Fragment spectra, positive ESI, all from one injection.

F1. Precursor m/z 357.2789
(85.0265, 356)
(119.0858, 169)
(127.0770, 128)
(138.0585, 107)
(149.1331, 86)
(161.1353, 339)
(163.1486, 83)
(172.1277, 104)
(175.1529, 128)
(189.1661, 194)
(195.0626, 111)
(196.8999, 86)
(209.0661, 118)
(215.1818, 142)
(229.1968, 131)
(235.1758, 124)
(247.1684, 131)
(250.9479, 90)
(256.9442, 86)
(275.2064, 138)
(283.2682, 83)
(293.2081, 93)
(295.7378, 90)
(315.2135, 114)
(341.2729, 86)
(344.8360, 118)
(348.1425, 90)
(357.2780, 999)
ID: Peaks explained: 247.1684 C16H23O2+, 229.1968 C17H25+, 163.1486 C12H19+, 149.1331 C11H17+, 119.0858 C9H11+. Best ion formula, uncertain: C24H37O2+. Some main peaks are unassigned, so the spectrum may be mixed. Elutes at 5.1 min.

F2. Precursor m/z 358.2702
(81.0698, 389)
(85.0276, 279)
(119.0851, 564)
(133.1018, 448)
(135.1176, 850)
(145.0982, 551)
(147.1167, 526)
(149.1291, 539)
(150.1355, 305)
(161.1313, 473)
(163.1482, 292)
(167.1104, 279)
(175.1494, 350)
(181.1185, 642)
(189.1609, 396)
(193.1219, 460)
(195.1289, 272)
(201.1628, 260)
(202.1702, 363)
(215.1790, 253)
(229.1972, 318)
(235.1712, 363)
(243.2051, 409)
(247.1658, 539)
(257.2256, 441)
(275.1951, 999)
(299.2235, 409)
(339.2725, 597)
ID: By mass alone: 147.1167 C11H15+, 135.1176 C10H15+, 133.1018 C10H13+. Formula candidates: C18H36N3O4+, score 0.35. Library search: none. Elutes at 5.2 min.

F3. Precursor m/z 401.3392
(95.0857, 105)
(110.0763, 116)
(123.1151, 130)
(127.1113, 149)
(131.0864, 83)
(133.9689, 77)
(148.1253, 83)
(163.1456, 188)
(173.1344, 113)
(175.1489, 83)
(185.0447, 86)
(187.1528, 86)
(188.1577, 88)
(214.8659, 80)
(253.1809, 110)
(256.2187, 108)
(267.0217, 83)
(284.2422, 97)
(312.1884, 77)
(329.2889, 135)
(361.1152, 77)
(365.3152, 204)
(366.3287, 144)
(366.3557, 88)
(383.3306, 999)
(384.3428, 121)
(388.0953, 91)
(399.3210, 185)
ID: Precursor loses H2O to 383.3306. Ion formula C27H45O2+; adduct and structure open. A better scan would help confirm this. Estimated probability 0.98. Elutes at 5.3 min.
Chance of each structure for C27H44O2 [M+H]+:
- alfacalcidol, C=C1C(=CC=C2CCCC3(C)C2CCC3C(C)CCCC(C)C)CC(O)CC1O: 22%
- 3beta-hydroxy-5-cholesten-26-al, CC(C=O)CCCC(C)C1CCC2C3CC=C4CC(O)CCC4(C)C3CCC12C: 14%
- cholesta-5,7-dien-3beta,25-diol, CC(CCCC(C)(C)O)C1CCC2C3=CC=C4CC(O)CCC4(C)C3CCC21C: 13%
- 25-epoxycholesterol, CC(CCC1OC1(C)C)C1CCC2C3CC=C4CC(O)CCC4(C)C3CCC12C: 10%
- not listed: 41%

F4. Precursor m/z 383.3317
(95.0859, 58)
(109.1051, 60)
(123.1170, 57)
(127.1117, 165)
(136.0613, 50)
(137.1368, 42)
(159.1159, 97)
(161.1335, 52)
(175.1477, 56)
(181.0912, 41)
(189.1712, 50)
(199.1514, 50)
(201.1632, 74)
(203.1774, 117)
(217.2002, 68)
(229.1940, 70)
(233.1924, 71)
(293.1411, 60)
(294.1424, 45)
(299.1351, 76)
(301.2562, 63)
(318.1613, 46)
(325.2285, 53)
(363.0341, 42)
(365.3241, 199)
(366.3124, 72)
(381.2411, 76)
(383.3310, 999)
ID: Fragments: 229.1940 C17H25+, 201.1632 C15H21+, 159.1159 C12H15+, 127.1117 C8H15O+, 123.1170 C9H15+, 95.0859 C7H11+. Ion formula C27H43O+; adduct and structure open. Elutes at 5.3 min.

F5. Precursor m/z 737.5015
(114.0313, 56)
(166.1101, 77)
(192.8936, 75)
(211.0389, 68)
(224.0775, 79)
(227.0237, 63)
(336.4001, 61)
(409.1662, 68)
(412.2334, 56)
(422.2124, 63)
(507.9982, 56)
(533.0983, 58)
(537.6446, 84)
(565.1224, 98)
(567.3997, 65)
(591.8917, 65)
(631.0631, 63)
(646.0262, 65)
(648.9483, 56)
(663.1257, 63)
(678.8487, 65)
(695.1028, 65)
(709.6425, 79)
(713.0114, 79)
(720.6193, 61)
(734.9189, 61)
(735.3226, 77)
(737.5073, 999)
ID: Ion formula C36H74NaO13+; adduct and structure open. This ion alone may not settle the call. Elutes at 5.4 min.

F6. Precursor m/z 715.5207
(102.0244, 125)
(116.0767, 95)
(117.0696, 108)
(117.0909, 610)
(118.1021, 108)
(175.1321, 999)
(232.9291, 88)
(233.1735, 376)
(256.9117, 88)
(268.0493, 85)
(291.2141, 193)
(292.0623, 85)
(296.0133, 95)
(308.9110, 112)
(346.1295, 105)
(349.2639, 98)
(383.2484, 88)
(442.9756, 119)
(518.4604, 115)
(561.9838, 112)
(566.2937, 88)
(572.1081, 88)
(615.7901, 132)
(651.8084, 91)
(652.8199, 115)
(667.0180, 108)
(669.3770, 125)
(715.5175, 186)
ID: Fragments: 233.1735 C12H25O4+, 175.1321 C9H19O3+, 117.0909 C6H13O2+, 117.0696 C9H9+. Best ion formula, uncertain: C36H75O13+. Estimated probability 0.79. Elutes at 5.4 min.
Chance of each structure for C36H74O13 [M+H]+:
- PPG (12), CC(O)COC(C)COC(C)COC(C)COC(C)COC(C)COC(C)COC(C)COC(C)COC(C)COC(C)COC(C)CO: 30%
- OCCCOCCCOCCCOCCCOCCCOCCCOCCCOCCCOCCCOCCCOCCCOCCCO: 20%
- COCCOCCCOCCCOCCCOCCCOCCCOCCCOCCCOCCCOCCCOCCCOCCCO: 11%
- not listed: 39%

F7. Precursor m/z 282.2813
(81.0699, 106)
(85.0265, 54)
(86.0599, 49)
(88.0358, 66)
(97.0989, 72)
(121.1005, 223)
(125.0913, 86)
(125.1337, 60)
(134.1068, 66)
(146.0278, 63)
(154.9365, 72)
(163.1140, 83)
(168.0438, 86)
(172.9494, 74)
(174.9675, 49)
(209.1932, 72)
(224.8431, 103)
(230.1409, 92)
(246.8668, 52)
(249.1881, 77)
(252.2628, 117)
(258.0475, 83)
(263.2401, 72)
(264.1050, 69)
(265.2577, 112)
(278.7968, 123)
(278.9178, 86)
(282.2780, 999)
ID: Best ion formula, uncertain: C18H36NO+. A better scan would help confirm this. Elutes at 5.4 min.

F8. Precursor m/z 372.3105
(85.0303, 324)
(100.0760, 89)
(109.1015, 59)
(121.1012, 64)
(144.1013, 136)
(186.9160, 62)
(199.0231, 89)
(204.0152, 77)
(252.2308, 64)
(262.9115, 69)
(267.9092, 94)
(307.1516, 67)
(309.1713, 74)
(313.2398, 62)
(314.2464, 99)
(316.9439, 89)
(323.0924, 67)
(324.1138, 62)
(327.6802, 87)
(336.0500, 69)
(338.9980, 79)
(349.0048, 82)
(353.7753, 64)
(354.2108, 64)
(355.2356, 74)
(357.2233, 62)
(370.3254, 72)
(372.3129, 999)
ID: Peaks explained: 144.1013 C7H14NO2+, 121.1012 C9H13+, 100.0760 C5H10NO+. Best ion formula, uncertain: C21H42NO4+. Elutes at 5.5 min.

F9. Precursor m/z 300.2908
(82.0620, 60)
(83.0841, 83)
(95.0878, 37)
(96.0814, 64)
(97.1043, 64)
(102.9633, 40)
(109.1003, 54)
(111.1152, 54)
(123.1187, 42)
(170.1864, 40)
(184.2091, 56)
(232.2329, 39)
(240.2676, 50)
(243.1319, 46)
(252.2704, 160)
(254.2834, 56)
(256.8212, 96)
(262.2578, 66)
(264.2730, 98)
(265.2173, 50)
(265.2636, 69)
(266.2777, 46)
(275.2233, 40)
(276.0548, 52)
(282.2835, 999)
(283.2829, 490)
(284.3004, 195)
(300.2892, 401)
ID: Assigned ions: 252.2704 C17H34N+, 96.0814 C6H10N+. Likely formula C18H37NO2 ([M+H]+, ion C18H38NO2+). Elutes at 5.6 min.

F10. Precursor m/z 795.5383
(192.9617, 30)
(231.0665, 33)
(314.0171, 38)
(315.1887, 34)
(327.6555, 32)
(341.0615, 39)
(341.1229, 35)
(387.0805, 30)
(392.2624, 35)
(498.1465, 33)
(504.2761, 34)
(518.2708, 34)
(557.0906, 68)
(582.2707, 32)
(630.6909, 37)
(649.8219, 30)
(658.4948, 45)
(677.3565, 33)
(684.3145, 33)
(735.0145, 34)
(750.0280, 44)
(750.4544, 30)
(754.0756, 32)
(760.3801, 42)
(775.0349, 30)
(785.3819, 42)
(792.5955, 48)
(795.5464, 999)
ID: Best ion formula, uncertain: C39H80NaO14+. This ion alone may not settle the call. Elutes at 5.6 min.

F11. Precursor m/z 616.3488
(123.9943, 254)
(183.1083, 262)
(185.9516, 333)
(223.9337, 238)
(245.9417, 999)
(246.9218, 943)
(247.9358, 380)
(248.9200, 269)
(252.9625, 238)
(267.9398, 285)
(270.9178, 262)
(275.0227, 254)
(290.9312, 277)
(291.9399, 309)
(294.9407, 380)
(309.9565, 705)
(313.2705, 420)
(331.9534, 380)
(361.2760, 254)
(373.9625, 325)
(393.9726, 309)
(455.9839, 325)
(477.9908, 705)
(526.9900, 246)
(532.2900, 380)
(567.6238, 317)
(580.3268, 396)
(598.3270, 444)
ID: Precursor loses 2 H2O to 580.3268. No confident formula. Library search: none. Elutes at 5.7 min.

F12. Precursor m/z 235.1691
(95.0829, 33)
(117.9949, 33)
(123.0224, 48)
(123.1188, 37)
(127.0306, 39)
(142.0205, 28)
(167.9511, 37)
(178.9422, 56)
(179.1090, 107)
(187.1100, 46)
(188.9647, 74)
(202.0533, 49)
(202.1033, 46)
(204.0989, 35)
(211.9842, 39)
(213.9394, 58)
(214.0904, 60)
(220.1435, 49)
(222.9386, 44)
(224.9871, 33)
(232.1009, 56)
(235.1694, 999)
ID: Best ion formula, uncertain: C15H23O2+. A better scan would help confirm this. Elutes at 5.7 min.

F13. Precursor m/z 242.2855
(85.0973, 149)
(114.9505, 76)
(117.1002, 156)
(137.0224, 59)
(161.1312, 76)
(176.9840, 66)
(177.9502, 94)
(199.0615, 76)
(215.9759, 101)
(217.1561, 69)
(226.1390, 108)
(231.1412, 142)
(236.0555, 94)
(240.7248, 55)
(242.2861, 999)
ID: Ion formula C16H36N+; adduct and structure open. A better scan would help confirm this. Elutes at 5.8 min.

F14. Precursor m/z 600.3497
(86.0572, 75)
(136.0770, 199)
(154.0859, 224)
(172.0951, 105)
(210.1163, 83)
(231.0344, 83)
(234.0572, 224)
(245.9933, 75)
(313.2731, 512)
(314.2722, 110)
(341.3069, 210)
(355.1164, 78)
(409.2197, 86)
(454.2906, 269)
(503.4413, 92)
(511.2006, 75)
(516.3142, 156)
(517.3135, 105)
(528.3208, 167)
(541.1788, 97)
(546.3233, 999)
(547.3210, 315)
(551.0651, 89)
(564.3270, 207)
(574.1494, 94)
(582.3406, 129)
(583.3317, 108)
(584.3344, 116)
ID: Precursor loses H2O to 582.3406, 2 H2O to 564.3270, C6H10O4 to 454.2906. By mass alone: 136.0770 C8H10NO+. Formula candidates: C29H50N3O10+, score 0.30. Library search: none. Elutes at 5.9 min.

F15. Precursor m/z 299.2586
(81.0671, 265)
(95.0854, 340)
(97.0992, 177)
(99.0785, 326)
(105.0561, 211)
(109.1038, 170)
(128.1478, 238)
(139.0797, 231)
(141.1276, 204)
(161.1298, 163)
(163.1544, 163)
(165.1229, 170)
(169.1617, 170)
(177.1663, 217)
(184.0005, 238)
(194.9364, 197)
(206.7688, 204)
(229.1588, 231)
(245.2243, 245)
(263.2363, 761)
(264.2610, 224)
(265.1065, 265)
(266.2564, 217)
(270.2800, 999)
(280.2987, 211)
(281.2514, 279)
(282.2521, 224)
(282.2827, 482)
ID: Precursor loses 2 H2O to 263.2363. Fragments: 263.2363 C18H31O+, 141.1276 C9H17O+, 95.0854 C7H11+. Ion formula C18H35O3+; adduct and structure open. Some main peaks are unassigned, so the spectrum may be mixed. Elutes at 5.9 min.

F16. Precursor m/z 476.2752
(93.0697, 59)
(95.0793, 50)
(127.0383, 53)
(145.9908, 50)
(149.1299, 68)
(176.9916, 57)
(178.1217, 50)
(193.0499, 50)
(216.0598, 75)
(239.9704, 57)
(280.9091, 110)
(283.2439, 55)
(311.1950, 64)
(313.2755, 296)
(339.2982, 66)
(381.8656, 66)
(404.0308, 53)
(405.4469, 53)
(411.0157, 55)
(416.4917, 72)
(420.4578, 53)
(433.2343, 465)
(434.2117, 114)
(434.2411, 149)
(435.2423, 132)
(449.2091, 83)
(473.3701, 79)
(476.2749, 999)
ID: Peaks explained: 433.2343 C19H39NaO7P+, 313.2755 C19H37O3+, 93.0697 C7H9+. Best ion formula, uncertain: C21H44NNaO7P+. Class: Glycerophospholipids. Estimated probability 0.56. Elutes at 5.9 min.

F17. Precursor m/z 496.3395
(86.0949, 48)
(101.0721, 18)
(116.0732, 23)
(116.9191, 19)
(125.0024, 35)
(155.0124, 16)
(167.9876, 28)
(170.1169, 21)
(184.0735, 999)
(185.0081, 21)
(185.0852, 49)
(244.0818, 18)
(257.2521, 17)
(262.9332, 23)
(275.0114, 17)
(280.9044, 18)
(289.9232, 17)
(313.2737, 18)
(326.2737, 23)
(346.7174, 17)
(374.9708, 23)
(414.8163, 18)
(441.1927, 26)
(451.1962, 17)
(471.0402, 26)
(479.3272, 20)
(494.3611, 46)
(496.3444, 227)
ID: Ion formula C24H51NO7P+; adduct and structure open. A better scan would help confirm this. Estimated probability 0.97. Elutes at 5.9 min.

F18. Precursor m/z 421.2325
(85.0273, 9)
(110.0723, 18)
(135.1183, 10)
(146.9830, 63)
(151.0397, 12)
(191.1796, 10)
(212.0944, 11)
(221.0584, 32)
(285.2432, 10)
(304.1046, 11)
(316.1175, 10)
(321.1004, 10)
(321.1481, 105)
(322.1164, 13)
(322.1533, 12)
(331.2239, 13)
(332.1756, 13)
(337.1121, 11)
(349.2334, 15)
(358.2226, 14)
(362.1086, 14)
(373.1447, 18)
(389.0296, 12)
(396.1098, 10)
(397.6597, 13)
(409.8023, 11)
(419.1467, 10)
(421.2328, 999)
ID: Fragments: 285.2432 C17H33O3+, 191.1796 C14H23+, 151.0397 C8H7O3+. Ion formula C18H39NaO7P+; adduct and structure open. Elutes at 5.9 min.

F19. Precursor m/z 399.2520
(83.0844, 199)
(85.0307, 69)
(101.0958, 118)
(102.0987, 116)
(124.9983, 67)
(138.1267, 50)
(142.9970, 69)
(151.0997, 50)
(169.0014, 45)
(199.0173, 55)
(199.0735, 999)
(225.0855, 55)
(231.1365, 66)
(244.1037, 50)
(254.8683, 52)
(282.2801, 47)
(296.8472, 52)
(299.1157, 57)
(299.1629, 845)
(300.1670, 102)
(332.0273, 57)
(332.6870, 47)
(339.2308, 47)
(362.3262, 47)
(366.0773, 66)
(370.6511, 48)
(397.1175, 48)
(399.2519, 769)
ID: [M+H]+ of C18H39O7P; probably Tri(butoxyethyl)phosphate, CCCCOCCOP(=O)(OCCOCCCC)OCCOCCCC or a near isomer. Class: Organic phosphoric acids and derivatives. A better scan would help confirm this. Estimated probability 0.83. Elutes at 5.9 min.
Chance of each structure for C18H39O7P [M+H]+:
- Tri(butoxyethyl)phosphate, CCCCOCCOP(=O)(OCCOCCCC)OCCOCCCC: 57%
- tris[1-(2-methylpropoxy)ethyl] phosphate, CC(C)COC(C)OP(=O)(OC(C)OCC(C)C)OC(C)OCC(C)C: 10%
- not listed: 33%

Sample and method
Species: Homo sapiens
Instrument: impact
Method: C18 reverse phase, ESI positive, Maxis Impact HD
Clinical group: healthy
Extract: ethanol-water (9:1)
Time: day 24
Material: feces
Dataset: Malawi Legume Study
Tags: Stool, metabolomics
Accession: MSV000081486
